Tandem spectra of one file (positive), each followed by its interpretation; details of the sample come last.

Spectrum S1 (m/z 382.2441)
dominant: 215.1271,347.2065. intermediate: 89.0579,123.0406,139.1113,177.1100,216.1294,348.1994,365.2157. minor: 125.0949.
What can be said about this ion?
C17H36NO8+; most likely C17H32O8 as [M+NH4]+. No structure assigned. Much of the strong signal is not assigned to this ion. Retention time: 3.4 min.

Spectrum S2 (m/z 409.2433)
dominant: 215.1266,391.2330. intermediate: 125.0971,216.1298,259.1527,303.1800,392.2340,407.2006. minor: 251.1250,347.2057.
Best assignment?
Tentatively C#CCOCCOCCOCCOCCOCCOCCOCCOCCO or a related isomer (C19H36O9, [M+H]+). A better scan would help confirm this. Confidence 0.51. Retention time: 3.5 min.
Structure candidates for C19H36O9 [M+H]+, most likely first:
  C#CCOCCOCCOCCOCCOCCOCCOCCOCCO, p=0.35
  CC(C)=CC(=O)OCCOCCOCCOCCOCCOCCOCCO, p=0.05
  none of these, p=0.60
Fragment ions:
  303.1800 C15H27O6+ loss of C4H10O3
  259.1527 C13H23O5+ loss of C6H14O4
  215.1266 C11H19O4+ loss of C8H18O5

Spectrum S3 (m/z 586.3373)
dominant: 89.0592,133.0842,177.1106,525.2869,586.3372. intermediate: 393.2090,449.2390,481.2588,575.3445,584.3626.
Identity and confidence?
By mass alone: 89.0592 C4H9O2+. Possible markers: 89.0592 (polyethylene glycol unit). No confident formula. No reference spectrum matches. Retention time: 3.3 min.

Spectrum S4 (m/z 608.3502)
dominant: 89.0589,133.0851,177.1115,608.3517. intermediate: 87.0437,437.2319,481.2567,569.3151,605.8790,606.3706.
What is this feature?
By mass alone: 133.0851 C6H13O3+, 89.0589 C4H9O2+, 87.0437 C4H7O2+. Possible markers: 133.0851 (polyethylene glycol unit), 89.0589 (polyethylene glycol unit). No confident formula. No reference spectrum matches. Retention time: 3.3 min.

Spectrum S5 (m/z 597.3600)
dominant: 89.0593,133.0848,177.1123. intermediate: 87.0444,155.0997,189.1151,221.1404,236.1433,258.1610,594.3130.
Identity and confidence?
By mass alone: 89.0593 C4H9O2+. Possible markers: 89.0593 (polyethylene glycol unit). No confident formula. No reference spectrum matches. Retention time: 3.3 min.

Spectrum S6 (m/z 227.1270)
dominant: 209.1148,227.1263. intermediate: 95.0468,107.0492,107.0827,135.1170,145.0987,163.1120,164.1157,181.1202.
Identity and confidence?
Ion formula C12H19O4+; adduct and structure open. A better scan would help confirm this. Retention time: 3.5 min.

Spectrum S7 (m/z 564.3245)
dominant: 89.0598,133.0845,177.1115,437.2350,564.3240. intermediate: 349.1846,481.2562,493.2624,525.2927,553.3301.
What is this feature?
By mass alone: 89.0598 C4H9O2+. Possible markers: 89.0598 (polyethylene glycol unit). No confident formula. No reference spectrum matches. Retention time: 3.3 min.

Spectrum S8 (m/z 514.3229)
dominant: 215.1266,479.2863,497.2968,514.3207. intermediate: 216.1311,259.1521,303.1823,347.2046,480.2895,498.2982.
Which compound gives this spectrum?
C23H48NO11+; most likely C23H44O11 as [M+NH4]+. No structure assigned. Retention time: 3.6 min.

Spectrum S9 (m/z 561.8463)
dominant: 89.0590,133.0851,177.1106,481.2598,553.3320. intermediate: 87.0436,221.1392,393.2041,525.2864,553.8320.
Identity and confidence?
By mass alone: 133.0851 C6H13O3+, 89.0590 C4H9O2+, 87.0436 C4H7O2+. Possible markers: 133.0851 (polyethylene glycol unit), 89.0590 (polyethylene glycol unit). No confident formula. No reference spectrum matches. Retention time: 3.3 min.

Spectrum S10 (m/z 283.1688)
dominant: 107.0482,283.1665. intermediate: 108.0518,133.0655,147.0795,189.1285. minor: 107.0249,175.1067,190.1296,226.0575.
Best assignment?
Best ion formula, uncertain: C19H23O2+. A better scan would help confirm this. Confidence 0.89. Retention time: 3.4 min.
Structure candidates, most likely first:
  4-[1-(4-hydroxyphenyl)-3-methylcyclohexyl]phenol, CC1CCCC(c2ccc(O)cc2)(c2ccc(O)cc2)C1 as [M+H]+, p=0.04
  Centrolobol, Oc1ccc(CCCCC(O)CCc2ccc(O)cc2)cc1 as [M+H-H2O]+, p=0.03
  4-[1-(4-hydroxyphenyl)-4-methylcyclohexyl]phenol, CC1CCC(c2ccc(O)cc2)(c2ccc(O)cc2)CC1 as [M+H]+, p=0.03
  none of these, p=0.90
Fragment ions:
  283.1665 C19H23O2+ (precursor)
  147.0795 C10H11O+ loss of C9H12O
  107.0482 C7H7O+ loss of C12H16O

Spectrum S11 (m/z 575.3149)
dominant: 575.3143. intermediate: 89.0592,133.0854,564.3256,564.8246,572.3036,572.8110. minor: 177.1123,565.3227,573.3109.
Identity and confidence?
By mass alone: 133.0854 C6H13O3+, 89.0592 C4H9O2+. Possible markers: 133.0854 (polyethylene glycol unit), 89.0592 (polyethylene glycol unit). No confident formula. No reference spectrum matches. Retention time: 3.3 min.

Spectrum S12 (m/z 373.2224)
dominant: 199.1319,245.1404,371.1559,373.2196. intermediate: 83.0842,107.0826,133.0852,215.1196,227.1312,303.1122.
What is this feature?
Best ion formula, uncertain: C19H33O7+. A better scan would help confirm this. Retention time: 3.7 min.

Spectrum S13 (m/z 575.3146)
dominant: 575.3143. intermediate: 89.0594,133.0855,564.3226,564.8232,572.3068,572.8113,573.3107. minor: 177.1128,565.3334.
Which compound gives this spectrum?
By mass alone: 133.0855 C6H13O3+, 89.0594 C4H9O2+. Possible markers: 133.0855 (polyethylene glycol unit), 89.0594 (polyethylene glycol unit). No confident formula. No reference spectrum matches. Retention time: 3.2 min.

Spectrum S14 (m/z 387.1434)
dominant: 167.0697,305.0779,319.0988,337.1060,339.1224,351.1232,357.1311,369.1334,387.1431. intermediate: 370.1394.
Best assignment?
C21H23O7+; most likely C21H22O7 as [M+H]+. No structure assigned. Retention time: 3.5 min.

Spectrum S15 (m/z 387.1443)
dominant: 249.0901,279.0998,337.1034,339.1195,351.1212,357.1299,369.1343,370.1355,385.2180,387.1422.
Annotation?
Best ion formula, uncertain: C21H23O7+. Retention time: 3.6 min.

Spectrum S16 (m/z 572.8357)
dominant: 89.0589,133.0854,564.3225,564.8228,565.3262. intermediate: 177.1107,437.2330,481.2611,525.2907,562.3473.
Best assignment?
By mass alone: 133.0854 C6H13O3+, 89.0589 C4H9O2+. Possible markers: 133.0854 (polyethylene glycol unit), 89.0589 (polyethylene glycol unit). No confident formula. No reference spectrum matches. Retention time: 3.2 min.

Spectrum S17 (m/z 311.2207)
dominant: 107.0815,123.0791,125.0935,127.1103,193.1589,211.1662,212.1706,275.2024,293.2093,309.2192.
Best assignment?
Ion formula C18H31O4+; adduct and structure open. A better scan would help confirm this. Much of the strong signal is not assigned to this ion. Retention time: 3.6 min.

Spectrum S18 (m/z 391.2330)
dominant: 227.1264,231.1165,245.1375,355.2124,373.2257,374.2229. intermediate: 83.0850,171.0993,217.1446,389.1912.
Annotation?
Best ion formula, uncertain: C19H35O8+. A better scan would help confirm this. Retention time: 3.8 min.

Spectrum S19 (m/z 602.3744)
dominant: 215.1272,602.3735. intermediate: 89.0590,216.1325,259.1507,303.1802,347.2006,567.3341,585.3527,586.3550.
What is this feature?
[M+NH4]+ of C27H52O13; best candidate, uncertain: C#CCOCCOCCOCCOCCOCCOCCOCCOCCOCCOCCOCCOCCO. A better scan would help confirm this. Confidence 0.65. Retention time: 3.7 min.
Structure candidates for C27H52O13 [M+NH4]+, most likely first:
  C#CCOCCOCCOCCOCCOCCOCCOCCOCCOCCOCCOCCOCCO, p=0.65
  none of these, p=0.35
Fragment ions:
  602.3735 C27H56NO13+ (precursor)
  567.3341 C27H51O12+ loss of H2O + NH3
  303.1802 C15H27O6+
  215.1272 C11H19O4+
  89.0590 C4H9O2+

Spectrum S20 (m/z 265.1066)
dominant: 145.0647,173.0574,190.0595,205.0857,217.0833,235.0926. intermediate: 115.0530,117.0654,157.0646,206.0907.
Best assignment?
Best ion formula, uncertain: C14H17O5+. Much of the strong signal is not assigned to this ion. Retention time: 3.5 min.

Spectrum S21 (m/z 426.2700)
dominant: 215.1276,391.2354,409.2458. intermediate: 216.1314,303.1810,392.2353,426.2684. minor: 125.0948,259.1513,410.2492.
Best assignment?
C19H40NO9+; most likely C19H36O9 as [M+NH4]+. No structure assigned. A better scan would help confirm this. Confidence 0.83. Retention time: 3.5 min.
Structure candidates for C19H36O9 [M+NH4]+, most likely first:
  O=C(O)CCCCCCCC(=O)OCCOCCOCCOCCOCCO (in silico), p=0.16
  none of these, p=0.84
Fragment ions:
  426.2684 C19H40NO9+ (precursor)
  215.1276 C11H19O4+
  125.0948 C8H13O+

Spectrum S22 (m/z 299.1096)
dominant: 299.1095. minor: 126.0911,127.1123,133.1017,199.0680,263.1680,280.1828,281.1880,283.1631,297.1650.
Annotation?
Best ion formula, uncertain: C12H20NaO7+. A better scan would help confirm this. Retention time: 3.6 min.

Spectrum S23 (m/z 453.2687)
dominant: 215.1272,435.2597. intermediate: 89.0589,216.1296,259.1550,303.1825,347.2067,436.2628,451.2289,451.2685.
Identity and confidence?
C21H41O10+; most likely C21H40O10 as [M+H]+. No structure assigned. A better scan would help confirm this. Confidence 0.79. Retention time: 3.6 min.
Structure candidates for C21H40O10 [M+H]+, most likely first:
  O=C(O)CCCCCCCC(=O)OCCOCCOCCOCCOCCOCCO (in silico), p=0.15
  none of these, p=0.85
Fragment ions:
  215.1272 C11H19O4+
  89.0589 C4H9O2+

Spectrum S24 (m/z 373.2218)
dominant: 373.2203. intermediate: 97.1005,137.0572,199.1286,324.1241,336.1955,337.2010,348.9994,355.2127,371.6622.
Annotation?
Best ion formula, uncertain: C19H33O7+. A better scan would help confirm this. Retention time: 3.8 min.

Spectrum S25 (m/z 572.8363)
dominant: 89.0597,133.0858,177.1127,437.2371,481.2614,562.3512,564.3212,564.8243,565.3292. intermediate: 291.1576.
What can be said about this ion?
By mass alone: 133.0858 C6H13O3+, 89.0597 C4H9O2+. Possible markers: 133.0858 (polyethylene glycol unit), 89.0597 (polyethylene glycol unit). No confident formula. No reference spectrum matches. Retention time: 3.3 min.

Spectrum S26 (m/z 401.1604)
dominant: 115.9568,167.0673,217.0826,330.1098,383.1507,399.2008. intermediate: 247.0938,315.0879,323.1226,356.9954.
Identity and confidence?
Ion formula C22H25O7+; adduct and structure open. A better scan would help confirm this. Retention time: 3.5 min.

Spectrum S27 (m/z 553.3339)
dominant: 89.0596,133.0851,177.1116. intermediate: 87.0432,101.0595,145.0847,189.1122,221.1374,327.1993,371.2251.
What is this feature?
By mass alone: 101.0595 C5H9O2+, 89.0596 C4H9O2+, 87.0432 C4H7O2+. Possible markers: 89.0596 (polyethylene glycol unit). No confident formula. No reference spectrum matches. Retention time: 3.3 min.

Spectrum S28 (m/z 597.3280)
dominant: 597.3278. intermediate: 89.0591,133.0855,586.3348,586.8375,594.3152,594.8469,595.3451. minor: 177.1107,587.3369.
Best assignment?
By mass alone: 133.0855 C6H13O3+, 89.0591 C4H9O2+. Possible markers: 133.0855 (polyethylene glycol unit), 89.0591 (polyethylene glycol unit). No confident formula. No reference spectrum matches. Retention time: 3.3 min.

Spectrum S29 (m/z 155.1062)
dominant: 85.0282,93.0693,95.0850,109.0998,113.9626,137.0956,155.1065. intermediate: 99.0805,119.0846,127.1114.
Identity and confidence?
C9H15O2+; most likely C9H14O2 as [M+H]+. No structure assigned. A better scan would help confirm this. Confidence 0.92. Retention time: 3.5 min.
Structure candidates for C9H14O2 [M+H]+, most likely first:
  Octahydrocoumarin, trans-(-)-, O=C1CCC2CCCCC2O1, p=0.30
  5-pent-1-enyloxolan-2-one, CCCC=CC1CCC(=O)O1, p=0.16
  5-(3-methylbut-1-enyl)oxolan-2-one, CC(C)C=CC1CCC(=O)O1, p=0.04
  5-(2,2-dimethylcyclopropyl)oxolan-2-one, CC1(C)CC1C1CCC(=O)O1, p=0.03
  none of these, p=0.47
Fragment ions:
  155.1065 C9H15O2+ (precursor)
  137.0956 C9H13O+ loss of H2O
  127.1114 C8H15O+ loss of CO
  119.0846 C9H11+ loss of 2 H2O
  109.0998 C8H13+ loss of CH2O2
  99.0805 C6H11O+ loss of C3H4O
  95.0850 C7H11+ loss of C2H4O2
  93.0693 C7H9+ loss of C2H6O2
  85.0282 C4H5O2+ loss of C5H10

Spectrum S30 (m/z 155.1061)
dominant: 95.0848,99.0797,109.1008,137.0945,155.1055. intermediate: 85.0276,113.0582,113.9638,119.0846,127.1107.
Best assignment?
Best ion formula, uncertain: C9H15O2+. A better scan would help confirm this. Confidence 0.86. Retention time: 3.4 min.
Fragment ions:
  155.1055 C9H15O2+ (precursor)
  137.0945 C9H13O+ loss of H2O
  127.1107 C8H15O+ loss of CO
  119.0846 C9H11+ loss of 2 H2O
  113.0582 C6H9O2+ loss of C3H6
  109.1008 C8H13+ loss of CH2O2
  99.0797 C6H11O+ loss of C3H4O
  95.0848 C7H11+ loss of C2H4O2
  85.0276 C4H5O2+ loss of C5H10

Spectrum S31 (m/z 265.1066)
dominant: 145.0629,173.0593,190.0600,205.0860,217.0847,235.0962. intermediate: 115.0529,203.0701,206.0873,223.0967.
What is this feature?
Ion formula C14H17O5+; adduct and structure open. A better scan would help confirm this. Confidence 0.98. Retention time: 3.5 min.
Fragment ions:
  235.0962 C13H15O4+ loss of CH2O
  217.0847 C13H13O3+ loss of CH4O2
  205.0860 C12H13O3+ loss of C2H4O2
  203.0701 C12H11O3+ loss of C2H6O2
  173.0593 C11H9O2+ loss of C3H8O3
  115.0529 C9H7+ loss of C5H10O5

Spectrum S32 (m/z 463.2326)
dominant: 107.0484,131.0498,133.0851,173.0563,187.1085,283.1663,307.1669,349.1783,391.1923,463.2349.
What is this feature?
Ion formula C25H35O8+; adduct and structure open. A better scan would help confirm this. Retention time: 3.5 min.

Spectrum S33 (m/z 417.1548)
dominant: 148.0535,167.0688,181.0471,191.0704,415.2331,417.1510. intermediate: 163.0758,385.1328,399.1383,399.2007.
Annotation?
Best ion formula, uncertain: C22H25O8+. Retention time: 3.7 min.

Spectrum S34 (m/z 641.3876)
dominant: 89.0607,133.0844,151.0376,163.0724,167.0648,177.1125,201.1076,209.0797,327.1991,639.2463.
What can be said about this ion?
Best ion formula, uncertain: C34H57O11+. A better scan would help confirm this. Retention time: 3.4 min.
